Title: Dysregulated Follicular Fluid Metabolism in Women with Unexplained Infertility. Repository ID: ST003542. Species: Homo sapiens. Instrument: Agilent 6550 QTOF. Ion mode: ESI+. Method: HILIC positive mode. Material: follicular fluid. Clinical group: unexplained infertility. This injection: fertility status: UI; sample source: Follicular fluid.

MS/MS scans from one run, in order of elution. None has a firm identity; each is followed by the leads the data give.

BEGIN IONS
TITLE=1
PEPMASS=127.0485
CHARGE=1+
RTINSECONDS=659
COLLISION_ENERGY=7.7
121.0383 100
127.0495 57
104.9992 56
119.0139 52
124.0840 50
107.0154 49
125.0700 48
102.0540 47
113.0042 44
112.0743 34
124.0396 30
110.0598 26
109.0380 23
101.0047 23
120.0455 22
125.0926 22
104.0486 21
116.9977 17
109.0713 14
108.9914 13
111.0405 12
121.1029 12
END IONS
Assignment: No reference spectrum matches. No formula scored well. Losses from the precursor: H2O to 109.0380. Fragments with one fitting formula: 109.0380 C5H5N2O+.

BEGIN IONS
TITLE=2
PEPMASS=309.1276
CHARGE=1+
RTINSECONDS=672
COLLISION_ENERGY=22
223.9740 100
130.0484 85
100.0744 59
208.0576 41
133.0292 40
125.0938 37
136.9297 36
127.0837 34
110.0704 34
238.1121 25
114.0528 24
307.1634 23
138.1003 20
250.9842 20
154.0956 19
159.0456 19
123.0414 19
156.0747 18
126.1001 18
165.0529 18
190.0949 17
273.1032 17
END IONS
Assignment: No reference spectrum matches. No formula scored well. Fragments with one fitting formula: 156.0747 C6H10N3O2+, 154.0956 C7H12N3O+, 130.0484 C5H8NO3+.

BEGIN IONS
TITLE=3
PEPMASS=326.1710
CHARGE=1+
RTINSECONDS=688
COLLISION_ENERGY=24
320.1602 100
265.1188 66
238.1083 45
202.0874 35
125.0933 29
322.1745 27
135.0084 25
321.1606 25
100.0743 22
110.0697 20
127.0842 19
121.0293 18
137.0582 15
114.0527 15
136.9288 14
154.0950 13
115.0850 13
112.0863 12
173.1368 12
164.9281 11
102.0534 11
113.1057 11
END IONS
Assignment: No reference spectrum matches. No formula scored well. Fragments with one fitting formula: 115.0850 C5H11N2O+, 113.1057 C6H13N2+, 110.0697 C5H8N3+, 102.0534 C4H8NO2+. Often a marker: 110.0697 (histidine immonium); isomers are possible.

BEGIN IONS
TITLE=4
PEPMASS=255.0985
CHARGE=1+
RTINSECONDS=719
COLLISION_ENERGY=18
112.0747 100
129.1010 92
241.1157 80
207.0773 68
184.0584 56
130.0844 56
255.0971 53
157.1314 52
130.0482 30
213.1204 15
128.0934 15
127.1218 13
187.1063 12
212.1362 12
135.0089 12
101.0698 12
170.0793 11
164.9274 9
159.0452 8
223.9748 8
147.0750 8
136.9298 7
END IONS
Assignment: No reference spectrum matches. No formula scored well. Fragments with one fitting formula: 147.0750 C5H11N2O3+, 127.1218 C7H15N2+, 101.0698 C4H9N2O+.

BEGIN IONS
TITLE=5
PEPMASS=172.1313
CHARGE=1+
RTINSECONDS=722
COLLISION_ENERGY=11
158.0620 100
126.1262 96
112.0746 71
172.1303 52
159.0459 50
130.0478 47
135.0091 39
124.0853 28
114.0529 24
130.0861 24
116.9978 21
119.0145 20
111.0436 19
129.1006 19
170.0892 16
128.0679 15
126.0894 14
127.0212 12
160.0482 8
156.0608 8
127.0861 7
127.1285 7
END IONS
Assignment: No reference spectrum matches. No formula scored well. Losses from the precursor: CH2O2 to 126.1262, C2H6O to 126.0894. Fragments with one fitting formula: 130.0861 C6H12NO2+, 127.0861 C6H11N2O+, 126.1262 C8H16N+.

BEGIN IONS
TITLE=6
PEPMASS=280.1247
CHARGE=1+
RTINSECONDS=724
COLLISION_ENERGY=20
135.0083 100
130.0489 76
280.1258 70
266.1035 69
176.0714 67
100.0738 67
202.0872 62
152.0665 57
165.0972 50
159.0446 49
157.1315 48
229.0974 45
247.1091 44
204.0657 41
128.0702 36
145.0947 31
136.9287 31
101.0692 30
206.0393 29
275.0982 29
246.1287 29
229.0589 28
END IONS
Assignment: Ion formula probably C11H19N3NaO4+. Another ion of the same compound would help confirm this.

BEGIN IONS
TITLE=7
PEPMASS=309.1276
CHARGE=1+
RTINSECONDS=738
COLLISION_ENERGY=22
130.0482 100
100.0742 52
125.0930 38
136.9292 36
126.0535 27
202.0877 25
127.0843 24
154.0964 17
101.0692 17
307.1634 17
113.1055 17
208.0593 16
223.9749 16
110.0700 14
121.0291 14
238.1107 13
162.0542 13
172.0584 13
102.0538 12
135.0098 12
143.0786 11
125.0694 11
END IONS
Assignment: Likely formula C11H20N2O8 ([M+H]+, ion C11H21N2O8+). Class: Carboxylic acids and derivatives. This scan alone may not settle the call. Estimated probability 0.92.
Annotated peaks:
  m/z 100.0742 C5H10NO+
  m/z 101.0692 C4H9N2O+
  m/z 102.0538 C4H8NO2+
  m/z 113.1055 C6H13N2+ (loss of C5H8O8)
  m/z 125.0694 C6H9N2O+ (loss of C5H12O7)
  m/z 126.0535 C6H8NO2+ (loss of C5H13NO6)
  m/z 130.0482 C5H8NO3+ (loss of C6H13NO5)
  m/z 162.0542 C9H8NO2+ (loss of C2H13NO6)
  m/z 172.0584 C7H10NO4+ (loss of C4H11NO4)
  m/z 208.0593 C10H10NO4+ (loss of CH11NO4)
Ranked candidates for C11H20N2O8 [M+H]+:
  NC(=O)CCC(NC1OC(CO)C(O)C(O)C1O)C(=O)O (16%)
  NC(=O)CCC(NC(C=O)C(O)C(O)C(O)CO)C(=O)O (in silico) (3%)
  not listed (81%)

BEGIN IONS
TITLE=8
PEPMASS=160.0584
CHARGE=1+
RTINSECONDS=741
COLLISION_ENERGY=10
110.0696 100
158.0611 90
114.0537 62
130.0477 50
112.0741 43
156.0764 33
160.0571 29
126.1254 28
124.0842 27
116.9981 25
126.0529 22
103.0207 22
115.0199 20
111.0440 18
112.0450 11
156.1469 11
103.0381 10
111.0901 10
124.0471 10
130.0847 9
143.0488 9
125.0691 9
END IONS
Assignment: Ion formula C6H10NO4+; adduct and structure open. Possibly formed in the source. Much of the strong signal is not assigned to this ion.

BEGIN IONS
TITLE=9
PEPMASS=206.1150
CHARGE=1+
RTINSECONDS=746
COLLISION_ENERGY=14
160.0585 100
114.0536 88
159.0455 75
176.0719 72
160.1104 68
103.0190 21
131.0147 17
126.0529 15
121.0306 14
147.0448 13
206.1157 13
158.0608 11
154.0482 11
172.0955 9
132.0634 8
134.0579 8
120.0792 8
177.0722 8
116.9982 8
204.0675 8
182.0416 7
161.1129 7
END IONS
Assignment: Ion formula probably C12H16NO2+. This spectrum alone may not be enough to confirm it.

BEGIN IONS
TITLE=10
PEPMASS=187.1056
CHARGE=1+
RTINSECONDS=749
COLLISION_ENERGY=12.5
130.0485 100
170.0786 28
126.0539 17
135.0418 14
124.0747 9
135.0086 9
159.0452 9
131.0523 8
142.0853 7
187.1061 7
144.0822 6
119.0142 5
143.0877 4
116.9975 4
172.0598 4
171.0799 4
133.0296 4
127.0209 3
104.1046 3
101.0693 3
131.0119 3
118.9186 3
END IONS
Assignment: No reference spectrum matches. No formula scored well. Losses from the precursor: NH3 to 170.0786. Fragments with one fitting formula: 142.0853 C7H12NO2+, 130.0485 C5H8NO3+.

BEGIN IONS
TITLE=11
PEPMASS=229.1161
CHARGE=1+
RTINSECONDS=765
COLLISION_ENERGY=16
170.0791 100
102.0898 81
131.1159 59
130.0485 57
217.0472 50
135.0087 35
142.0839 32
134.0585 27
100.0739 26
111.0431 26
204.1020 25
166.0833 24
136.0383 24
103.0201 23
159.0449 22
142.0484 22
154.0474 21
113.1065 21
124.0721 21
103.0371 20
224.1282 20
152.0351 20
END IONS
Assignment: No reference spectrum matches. Tentative formulas, best first: C10H17N2O4+ (51% of fragment height). Losses from the precursor: C5H7NO3 to 100.0739. Fragments with one fitting formula: 142.0484 C6H8NO3+, 130.0485 C5H8NO3+, 113.1065 C6H13N2+.

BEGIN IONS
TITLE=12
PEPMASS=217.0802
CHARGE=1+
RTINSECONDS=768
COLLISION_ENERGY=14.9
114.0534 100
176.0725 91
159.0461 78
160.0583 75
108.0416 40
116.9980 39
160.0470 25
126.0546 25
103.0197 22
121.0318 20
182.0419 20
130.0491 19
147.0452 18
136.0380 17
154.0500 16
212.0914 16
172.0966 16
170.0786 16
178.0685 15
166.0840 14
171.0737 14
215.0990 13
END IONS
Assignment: Ion formula probably C8H13N2O5+.

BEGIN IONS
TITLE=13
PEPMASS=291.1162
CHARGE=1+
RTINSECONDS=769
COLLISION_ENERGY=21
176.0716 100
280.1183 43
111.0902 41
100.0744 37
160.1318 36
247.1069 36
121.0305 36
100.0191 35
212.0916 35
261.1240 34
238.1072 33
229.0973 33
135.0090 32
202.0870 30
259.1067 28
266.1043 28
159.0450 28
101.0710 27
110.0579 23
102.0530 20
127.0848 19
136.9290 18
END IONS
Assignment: Ion formula C11H19N2O7+; adduct and structure open. Another ion of the same compound would help confirm this.

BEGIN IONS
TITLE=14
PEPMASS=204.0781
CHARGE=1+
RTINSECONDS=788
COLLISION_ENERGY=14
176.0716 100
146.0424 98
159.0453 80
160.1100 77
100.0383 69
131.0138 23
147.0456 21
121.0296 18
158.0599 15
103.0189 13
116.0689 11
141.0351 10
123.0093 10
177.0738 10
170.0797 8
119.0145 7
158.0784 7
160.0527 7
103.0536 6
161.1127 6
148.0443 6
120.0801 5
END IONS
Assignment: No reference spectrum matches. No formula scored well. Fragments with one fitting formula: 116.0689 C5H10NO2+, 103.0536 C8H7+, 100.0383 C4H6NO2+.

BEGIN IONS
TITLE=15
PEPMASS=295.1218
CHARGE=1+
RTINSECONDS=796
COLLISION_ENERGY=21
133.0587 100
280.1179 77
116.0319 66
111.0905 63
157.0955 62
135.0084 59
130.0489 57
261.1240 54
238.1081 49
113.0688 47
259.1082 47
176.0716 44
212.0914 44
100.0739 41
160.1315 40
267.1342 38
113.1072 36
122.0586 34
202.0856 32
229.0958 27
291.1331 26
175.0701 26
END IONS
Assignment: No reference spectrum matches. No formula scored well. Fragments with one fitting formula: 113.1072 C6H13N2+, 111.0905 C6H11N2+.
